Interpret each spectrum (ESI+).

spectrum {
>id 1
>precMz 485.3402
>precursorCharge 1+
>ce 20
43.0166 (250) [C2H3O+]
44.9985 (50) [CHO2+]
45.0323 (1000) [C2H5O+]
58.0715 (400)
85.1004 (239) [C6H13+]
94.1299 (50)
162.9441 (289)
165.0891 (406) [C10H13O2+]
187.1091 (206) [C13H15O+]
196.1749 (100)
221.1373 (217)
247.2358 (56)
267.2912 (50)
277.2130 (194) [C18H29O2+]
291.2314 (167) [C19H31O2+]
303.8404 (50)
304.1966 (50)
310.2133 (189)
311.9373 (50)
359.2058 (106) [C18H31O7+]
365.2736 (56)
375.2444 (206)
402.1537 (172)
424.7747 (339)
429.2216 (144)
450.0909 (222)
450.9016 (117)
483.3586 (228)
}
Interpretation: Best ion formula, uncertain: C27H49O7+. This scan alone may not settle the call. Eluted at 781 s.

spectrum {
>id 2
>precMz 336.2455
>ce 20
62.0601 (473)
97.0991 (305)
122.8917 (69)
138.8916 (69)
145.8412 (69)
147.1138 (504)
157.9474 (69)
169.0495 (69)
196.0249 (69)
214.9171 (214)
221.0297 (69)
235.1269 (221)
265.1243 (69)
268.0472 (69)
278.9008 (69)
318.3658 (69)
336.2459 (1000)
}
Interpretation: Small ions: 97.0991 C7H13+, 62.0601 C2H8NO+. Ranked ion formulas (unconfirmed): C15H34N3O5+ (47% of fragment height). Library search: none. Eluted at 785 s.

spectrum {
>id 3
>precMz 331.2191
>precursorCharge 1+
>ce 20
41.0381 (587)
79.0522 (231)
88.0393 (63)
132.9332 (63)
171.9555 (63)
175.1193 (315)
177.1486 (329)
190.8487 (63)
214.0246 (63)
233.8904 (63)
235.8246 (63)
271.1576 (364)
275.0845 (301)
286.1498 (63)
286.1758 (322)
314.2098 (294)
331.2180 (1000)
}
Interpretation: Small ions: 88.0393 C3H6NO2+, 41.0381 C3H5+. No formula scored well. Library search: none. Eluted at 783 s.

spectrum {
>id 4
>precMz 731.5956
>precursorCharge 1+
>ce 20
59.0497 (90) [C3H7O+]
123.0403 (56)
133.0633 (68) [C9H9O+]
184.0704 (1000) [C5H15NO4P+]
186.0783 (56)
261.1389 (59)
308.0826 (73)
398.0603 (44)
591.5172 (55)
605.5943 (38)
613.0319 (62)
622.6111 (72) [C40H80NO3+]
729.4570 (33)
731.5957 (72) [C41H84N2O6P+ precursor]
}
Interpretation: Best ion formula, uncertain: C41H84N2O6P+. Eluted at 784 s.

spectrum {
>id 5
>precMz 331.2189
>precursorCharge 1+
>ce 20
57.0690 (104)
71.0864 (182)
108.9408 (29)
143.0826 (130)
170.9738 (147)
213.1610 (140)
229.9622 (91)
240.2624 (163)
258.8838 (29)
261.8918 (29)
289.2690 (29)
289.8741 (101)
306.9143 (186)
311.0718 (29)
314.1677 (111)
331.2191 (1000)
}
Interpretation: Small ions: 71.0864 C5H11+, 57.0690 C4H9+. No formula scored well. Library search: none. Eluted at 784 s.

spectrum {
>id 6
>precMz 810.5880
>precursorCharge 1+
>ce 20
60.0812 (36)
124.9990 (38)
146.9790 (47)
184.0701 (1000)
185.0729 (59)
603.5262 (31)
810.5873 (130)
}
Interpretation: Ion formula C46H85NO8P+; adduct and structure open. Likely class: Glycerophospholipids. This scan alone may not settle the call. Eluted at 786 s.

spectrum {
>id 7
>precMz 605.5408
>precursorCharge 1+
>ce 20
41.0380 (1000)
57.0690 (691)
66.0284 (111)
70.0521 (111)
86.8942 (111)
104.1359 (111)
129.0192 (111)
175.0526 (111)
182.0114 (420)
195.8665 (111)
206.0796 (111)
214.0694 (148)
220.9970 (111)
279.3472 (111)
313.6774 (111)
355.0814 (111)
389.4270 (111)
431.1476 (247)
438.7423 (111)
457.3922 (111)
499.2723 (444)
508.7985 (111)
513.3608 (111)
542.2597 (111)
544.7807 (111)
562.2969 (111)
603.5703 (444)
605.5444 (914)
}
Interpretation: Small ions: 57.0690 C4H9+, 41.0380 C3H5+. No formula scored well. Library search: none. Eluted at 784 s.

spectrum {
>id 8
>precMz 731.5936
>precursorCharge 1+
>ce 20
86.0944 (59) [C5H12N+]
167.0654 (71)
184.0706 (1000) [C5H15NO4P+]
185.0762 (63)
204.0830 (57)
247.0210 (48)
247.2403 (75) [C18H31+]
332.8580 (47)
368.7989 (42)
398.0609 (60)
570.5481 (30)
578.9583 (32)
627.5003 (48)
633.5701 (50)
729.5686 (54)
729.5975 (65)
731.5934 (287)
}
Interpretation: Best ion formula, uncertain: C41H84N2O6P+. Likely class: Sphingolipids. This scan alone may not settle the call. Eluted at 785 s.

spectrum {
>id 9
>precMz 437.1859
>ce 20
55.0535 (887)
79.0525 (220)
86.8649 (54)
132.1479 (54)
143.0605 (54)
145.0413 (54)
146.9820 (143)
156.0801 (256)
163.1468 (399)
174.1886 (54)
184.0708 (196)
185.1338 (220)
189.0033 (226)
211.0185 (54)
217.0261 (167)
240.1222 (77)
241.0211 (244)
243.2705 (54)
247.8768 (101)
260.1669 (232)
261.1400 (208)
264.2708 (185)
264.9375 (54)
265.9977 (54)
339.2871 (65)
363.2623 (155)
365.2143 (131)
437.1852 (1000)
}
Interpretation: Small ions: 132.1479 C6H18N3+, 55.0535 C4H7+. No formula scored well. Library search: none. Eluted at 786 s.

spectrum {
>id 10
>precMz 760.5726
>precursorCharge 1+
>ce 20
124.9992 (64) [C2H6O4P+]
184.0702 (1000) [C5H15NO4P+]
185.0743 (75)
758.5572 (70)
760.5729 (313) [C42H83NO8P+ precursor]
}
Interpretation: Likely formula C42H82NO8P ([M+H]+, ion C42H83NO8P+). Likely class: Glycerophospholipids. This scan alone may not settle the call. Eluted at 785 s.

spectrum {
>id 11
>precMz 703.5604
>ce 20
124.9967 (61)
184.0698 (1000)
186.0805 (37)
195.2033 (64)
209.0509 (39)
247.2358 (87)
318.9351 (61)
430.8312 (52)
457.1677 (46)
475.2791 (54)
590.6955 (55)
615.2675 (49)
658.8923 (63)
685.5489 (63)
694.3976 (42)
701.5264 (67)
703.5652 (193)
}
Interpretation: Best ion formula, uncertain: C39H78N2O6P+. What was isolated is the M+2 isotope of that ion. Eluted at 784 s.

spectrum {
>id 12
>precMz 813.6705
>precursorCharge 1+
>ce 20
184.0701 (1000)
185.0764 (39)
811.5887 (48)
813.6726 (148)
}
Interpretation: Ion formula C47H94N2O6P+; adduct and structure open. Eluted at 781 s.

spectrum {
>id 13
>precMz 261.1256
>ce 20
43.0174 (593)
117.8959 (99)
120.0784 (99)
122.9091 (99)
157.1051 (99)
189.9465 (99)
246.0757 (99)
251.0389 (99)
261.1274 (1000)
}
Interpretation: Small ions: 43.0174 C2H3O+. Ranked ion formulas (unconfirmed): C11H21N2O3S+ (47% of fragment height). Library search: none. Eluted at 787 s.

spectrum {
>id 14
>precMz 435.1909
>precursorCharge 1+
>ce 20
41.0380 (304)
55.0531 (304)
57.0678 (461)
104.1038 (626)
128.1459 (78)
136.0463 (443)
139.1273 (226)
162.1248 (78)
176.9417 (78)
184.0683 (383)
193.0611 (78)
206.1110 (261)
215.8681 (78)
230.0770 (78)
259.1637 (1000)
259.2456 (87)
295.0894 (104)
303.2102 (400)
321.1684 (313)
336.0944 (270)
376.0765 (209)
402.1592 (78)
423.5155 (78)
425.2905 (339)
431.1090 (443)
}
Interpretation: Best ion formula, uncertain: C21H32NaO8+. This scan alone may not settle the call. Eluted at 783 s.

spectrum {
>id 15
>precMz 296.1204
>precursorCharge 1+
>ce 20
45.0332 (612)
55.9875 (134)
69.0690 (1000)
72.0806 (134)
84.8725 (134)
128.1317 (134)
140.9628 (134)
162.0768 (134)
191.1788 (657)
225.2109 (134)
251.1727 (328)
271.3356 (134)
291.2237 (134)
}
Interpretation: Small ions: 72.0806 C4H10N+, 69.0690 C5H9+, 45.0332 C2H5O+. No formula scored well. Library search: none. Eluted at 782 s.

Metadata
Sample origin: Homo sapiens
Mass spectrometer: Bruker TIMS tof MS
Study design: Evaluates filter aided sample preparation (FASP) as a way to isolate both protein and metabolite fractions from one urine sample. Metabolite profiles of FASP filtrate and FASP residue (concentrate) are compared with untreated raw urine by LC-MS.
Extract: untreated raw urine
Material: urine
This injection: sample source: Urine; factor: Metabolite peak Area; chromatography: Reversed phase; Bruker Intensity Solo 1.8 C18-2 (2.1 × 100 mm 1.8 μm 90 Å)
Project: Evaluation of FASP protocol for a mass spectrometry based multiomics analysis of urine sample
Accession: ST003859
